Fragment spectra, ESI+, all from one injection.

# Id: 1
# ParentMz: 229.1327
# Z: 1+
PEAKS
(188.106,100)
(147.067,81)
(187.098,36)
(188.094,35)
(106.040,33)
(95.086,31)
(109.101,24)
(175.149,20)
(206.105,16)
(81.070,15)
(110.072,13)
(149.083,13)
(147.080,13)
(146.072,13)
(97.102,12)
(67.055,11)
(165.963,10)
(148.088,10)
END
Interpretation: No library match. Ranked ion formulas (unconfirmed): C14H17N2O+ (84% of fragment height). Low-mass fragments fit 97.102 C7H13+. RT 476 s.

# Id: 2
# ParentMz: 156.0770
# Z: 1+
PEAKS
(110.072,100) = C5H8N3+ (CH2O2 lost)
(69.045,43) = C3H5N2+ (C3H5NO2 lost)
(114.103,19)
(97.076,11) = C5H9N2+ (CHNO2 lost)
(111.092,11)
(87.056,10) = C3H7N2O+ (C3H3NO lost)
(70.066,9) = C4H8N+ (C2H2N2O2 lost)
(72.081,9) = C4H10N+ (C2N2O2 lost)
(113.108,8)
(112.087,8) = C5H10N3+ (CO2 lost)
(111.075,7)
(138.103,7)
(98.097,5)
(85.076,5) = C4H9N2+ (C2HNO2 lost)
(59.061,5) = C2H7N2+ (C4H3NO2 lost)
(114.067,4) = C4H8N3O+ (C2H2O lost)
(114.092,4)
(140.119,4)
END
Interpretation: [M+H]+ of C6H9N3O2; best candidate, uncertain: histidine, NC(Cc1c[nH]cn1)C(=O)O. RT 477 s.
Chance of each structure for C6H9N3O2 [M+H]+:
histidine, NC(Cc1c[nH]cn1)C(=O)O, p=63%
something else, p=37%

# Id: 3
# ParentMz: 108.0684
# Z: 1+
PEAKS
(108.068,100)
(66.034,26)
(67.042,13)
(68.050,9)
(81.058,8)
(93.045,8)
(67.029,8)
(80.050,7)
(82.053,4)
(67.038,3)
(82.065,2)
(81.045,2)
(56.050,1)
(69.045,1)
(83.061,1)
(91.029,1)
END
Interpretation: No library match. No formula scored well. Neutral losses: HCN to 81.058. Low-mass fragments fit 67.029 C3H3N2+. RT 478 s.

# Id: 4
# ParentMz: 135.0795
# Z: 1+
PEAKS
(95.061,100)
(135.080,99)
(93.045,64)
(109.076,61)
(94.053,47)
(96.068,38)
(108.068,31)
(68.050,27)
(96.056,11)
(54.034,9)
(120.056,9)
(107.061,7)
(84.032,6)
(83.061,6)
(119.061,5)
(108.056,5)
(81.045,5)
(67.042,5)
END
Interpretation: Tentative composition C9H11O+. Possibly formed in the source. Much of the strong signal is not assigned to this ion. RT 479 s.

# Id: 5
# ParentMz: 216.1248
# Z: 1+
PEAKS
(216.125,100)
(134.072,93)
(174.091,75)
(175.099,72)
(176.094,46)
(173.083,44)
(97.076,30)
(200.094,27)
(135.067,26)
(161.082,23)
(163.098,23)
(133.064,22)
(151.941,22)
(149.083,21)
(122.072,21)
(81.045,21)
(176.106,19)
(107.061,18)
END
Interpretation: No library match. Ranked ion formulas (unconfirmed): C10H18NO4+ (83% of fragment height). RT 483 s.

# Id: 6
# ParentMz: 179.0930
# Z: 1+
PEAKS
(137.083,100) = C6H9N4+ (C2H2O lost)
(179.093,22) = C8H11N4O+ precursor
(95.060,20) = C5H7N2+ (C3H4N2O lost)
(161.082,9) = C8H9N4+ (H2O lost)
(138.086,7)
(110.071,7) = C5H8N3+ (C3H3NO lost)
(116.972,7)
(96.056,6) = C4H6N3+ (C4H5NO lost)
(138.103,6)
(136.087,5) = C7H10N3+ (HNCO lost)
(120.056,5) = C6H6N3+ (C2H5NO lost)
(68.050,4) = C4H6N+
(139.988,4)
(139.098,4)
(138.067,4)
(97.076,4)
(122.072,3)
(112.087,3)
END
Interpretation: C8H11N4O+; most likely C8H10N4O as [M+H]+. No structure assigned. RT 483 s.

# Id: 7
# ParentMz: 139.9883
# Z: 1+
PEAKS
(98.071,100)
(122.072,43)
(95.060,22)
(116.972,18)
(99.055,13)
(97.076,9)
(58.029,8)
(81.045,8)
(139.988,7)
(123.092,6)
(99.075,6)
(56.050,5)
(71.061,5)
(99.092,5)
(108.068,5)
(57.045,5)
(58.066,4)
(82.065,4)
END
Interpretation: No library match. No formula scored well. RT 483 s.

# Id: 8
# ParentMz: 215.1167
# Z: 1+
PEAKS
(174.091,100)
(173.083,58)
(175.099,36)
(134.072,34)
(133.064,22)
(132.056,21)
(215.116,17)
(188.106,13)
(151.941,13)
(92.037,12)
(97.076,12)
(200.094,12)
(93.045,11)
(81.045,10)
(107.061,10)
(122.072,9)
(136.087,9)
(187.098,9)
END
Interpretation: Tentative composition C8H15N4O3+. This ion alone may not settle the call. Much of the strong signal is not assigned to this ion. RT 483 s.

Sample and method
Acquired on: Q Exactive
Sample: run type: blank
Dataset: Nicotine Feeding Response Metabolomics
MassIVE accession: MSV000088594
